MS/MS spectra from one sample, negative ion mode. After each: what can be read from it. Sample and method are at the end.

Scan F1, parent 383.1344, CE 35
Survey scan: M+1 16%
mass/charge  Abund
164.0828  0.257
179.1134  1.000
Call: Tentative composition C18H23O9-. Much of the strong signal is not assigned to this ion. RT = 48.7 min

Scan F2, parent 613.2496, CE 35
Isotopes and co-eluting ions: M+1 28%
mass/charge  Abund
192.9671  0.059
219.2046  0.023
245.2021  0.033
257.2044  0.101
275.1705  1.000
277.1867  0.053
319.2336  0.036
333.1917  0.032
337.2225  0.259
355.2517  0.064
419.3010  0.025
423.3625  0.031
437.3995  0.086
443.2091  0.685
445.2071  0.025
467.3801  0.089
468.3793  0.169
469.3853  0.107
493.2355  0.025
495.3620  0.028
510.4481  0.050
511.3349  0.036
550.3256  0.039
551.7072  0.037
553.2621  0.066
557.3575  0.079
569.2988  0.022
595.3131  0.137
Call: Tentative composition C29H41O14-. Much of the strong signal is not assigned to this ion. RT = 49.9 min

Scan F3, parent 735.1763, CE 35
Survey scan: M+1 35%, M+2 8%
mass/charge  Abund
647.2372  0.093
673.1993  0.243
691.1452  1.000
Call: Formula candidates: C44H32FN2O4S2- 0.12. RT = 50.6 min

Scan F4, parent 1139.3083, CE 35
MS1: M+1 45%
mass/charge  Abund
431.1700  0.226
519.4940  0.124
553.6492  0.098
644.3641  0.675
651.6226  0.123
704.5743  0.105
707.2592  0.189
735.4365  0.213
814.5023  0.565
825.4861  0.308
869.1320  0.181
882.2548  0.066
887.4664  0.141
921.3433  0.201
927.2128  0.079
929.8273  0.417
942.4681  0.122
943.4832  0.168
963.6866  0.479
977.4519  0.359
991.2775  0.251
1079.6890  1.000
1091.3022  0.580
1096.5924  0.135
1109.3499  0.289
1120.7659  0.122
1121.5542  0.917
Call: Tentative composition C50H59O30-. Much of the strong signal is not assigned to this ion. RT = 51.1 min

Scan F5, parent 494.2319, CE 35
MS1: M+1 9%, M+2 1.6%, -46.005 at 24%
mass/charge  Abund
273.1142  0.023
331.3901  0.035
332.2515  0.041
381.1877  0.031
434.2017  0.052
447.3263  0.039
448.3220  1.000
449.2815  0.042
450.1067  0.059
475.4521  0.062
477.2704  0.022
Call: Tentative composition C22H37O12-. The selected precursor is its M+1 isotope peak. RT = 52.1 min

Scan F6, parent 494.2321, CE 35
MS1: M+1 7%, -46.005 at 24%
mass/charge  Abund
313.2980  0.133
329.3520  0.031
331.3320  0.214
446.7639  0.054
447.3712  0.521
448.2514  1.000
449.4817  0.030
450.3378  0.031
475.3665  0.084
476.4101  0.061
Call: Tentative composition C22H37O12-. The selected precursor is its M+1 isotope peak. RT = 52.8 min

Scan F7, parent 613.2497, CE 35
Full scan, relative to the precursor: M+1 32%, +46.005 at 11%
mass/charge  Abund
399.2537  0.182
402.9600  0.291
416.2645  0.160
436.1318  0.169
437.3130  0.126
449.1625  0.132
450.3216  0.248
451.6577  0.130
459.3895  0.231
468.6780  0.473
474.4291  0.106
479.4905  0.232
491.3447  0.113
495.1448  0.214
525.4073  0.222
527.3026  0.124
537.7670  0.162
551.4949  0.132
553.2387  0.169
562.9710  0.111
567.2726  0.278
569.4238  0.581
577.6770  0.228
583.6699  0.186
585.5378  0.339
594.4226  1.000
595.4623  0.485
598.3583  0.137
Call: Tentative composition C29H41O14-. Much of the strong signal is not assigned to this ion. RT = 53.0 min

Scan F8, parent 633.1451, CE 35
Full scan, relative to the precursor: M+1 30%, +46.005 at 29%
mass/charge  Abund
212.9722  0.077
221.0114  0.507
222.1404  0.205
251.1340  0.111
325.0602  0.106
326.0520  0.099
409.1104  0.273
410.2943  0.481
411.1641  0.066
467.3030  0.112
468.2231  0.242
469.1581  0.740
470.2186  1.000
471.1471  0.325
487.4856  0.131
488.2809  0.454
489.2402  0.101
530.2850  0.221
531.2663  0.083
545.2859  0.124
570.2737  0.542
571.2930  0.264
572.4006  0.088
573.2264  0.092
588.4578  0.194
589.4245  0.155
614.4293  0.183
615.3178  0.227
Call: Tentative composition C29H29O16-. Much of the strong signal is not assigned to this ion. RT = 53.2 min

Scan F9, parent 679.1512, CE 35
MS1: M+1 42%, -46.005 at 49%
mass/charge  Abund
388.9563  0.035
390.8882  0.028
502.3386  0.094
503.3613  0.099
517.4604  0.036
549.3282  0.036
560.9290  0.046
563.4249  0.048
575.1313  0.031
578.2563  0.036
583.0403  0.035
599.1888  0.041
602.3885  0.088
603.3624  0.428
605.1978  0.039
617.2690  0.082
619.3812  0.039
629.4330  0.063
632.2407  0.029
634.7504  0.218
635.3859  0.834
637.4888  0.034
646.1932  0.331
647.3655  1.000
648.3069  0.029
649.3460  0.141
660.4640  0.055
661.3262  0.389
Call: Tentative composition C30H31O18-. Much of the strong signal is not assigned to this ion. RT = 53.6 min

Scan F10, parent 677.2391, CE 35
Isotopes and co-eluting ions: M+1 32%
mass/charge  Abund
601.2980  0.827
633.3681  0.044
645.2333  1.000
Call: No confident match or formula. RT = 54.7 min

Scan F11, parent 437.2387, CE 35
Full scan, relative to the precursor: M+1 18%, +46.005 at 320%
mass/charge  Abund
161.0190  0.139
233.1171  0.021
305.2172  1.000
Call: Tentative composition C20H37O10-. A better scan would help confirm this. RT = 55.5 min

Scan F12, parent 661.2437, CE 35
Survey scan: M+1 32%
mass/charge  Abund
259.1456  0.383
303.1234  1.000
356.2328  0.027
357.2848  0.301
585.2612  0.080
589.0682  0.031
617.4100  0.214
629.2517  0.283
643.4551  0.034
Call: Not annotated. RT = 57.3 min

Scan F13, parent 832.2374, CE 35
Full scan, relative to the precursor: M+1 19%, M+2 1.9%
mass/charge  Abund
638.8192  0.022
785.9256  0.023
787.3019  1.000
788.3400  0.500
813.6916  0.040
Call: Tentative composition C39H43O20-. The selected precursor is its M+1 isotope peak. RT = 57.5 min

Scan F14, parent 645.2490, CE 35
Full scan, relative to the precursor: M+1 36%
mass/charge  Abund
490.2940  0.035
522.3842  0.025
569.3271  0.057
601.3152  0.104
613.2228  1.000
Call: Losses from the precursor: CH4O to 613.2228. Formula candidates: C40H37O8- 0.49. RT = 59.6 min

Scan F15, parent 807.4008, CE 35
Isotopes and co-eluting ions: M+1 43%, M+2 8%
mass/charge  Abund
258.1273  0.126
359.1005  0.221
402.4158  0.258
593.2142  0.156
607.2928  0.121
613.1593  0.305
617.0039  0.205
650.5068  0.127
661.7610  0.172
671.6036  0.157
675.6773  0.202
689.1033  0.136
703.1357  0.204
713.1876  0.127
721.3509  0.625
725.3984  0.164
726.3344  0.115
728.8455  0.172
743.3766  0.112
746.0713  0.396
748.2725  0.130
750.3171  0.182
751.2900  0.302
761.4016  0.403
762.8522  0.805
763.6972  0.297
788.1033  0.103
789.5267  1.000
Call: Tentative composition C38H63O18-. Much of the strong signal is not assigned to this ion. RT = 60.5 min

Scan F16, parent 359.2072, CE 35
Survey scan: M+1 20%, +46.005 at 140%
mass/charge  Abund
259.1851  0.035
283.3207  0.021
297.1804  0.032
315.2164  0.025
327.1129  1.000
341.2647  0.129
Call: Tentative composition C18H31O7-. Much of the strong signal is not assigned to this ion. RT = 60.6 min

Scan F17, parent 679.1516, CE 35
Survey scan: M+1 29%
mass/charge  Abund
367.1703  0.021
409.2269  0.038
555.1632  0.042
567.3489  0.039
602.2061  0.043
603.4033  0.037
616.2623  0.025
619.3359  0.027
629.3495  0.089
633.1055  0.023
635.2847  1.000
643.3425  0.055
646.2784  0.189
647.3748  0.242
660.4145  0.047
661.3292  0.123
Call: Tentative composition C30H31O18-. Much of the strong signal is not assigned to this ion. RT = 61.2 min

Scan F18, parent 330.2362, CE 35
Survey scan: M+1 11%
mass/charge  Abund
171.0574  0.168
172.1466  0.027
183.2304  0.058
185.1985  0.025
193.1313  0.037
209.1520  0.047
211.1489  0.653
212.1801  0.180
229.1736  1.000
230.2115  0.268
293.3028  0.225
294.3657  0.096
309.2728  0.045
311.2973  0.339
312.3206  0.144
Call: Tentative composition C18H33O5-. The selected precursor is its M+1 isotope peak. RT = 62.0 min

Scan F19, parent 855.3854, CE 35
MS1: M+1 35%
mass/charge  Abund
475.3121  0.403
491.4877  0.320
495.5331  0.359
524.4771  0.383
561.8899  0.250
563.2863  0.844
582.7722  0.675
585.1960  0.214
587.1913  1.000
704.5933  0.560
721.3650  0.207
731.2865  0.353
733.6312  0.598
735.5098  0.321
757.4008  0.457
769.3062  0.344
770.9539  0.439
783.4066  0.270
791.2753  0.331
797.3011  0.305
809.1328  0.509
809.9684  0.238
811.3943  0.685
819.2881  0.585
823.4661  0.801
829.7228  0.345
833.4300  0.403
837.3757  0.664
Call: Losses from the precursor: H2O to 837.3757, CO2 to 811.3943. RT = 62.5 min

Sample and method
Listed for the study as a whole: Petroselinum crispum, blank sample
Acquired on: LTQ-FT (Thermo Fisher Scientific)
Sample: cultivar: Paramount; tissue: shoot; treatment: cultivation shelf grown, 15N labeled; organism: Petroselinum crispum
Dataset: LC-MS analysis of parsley
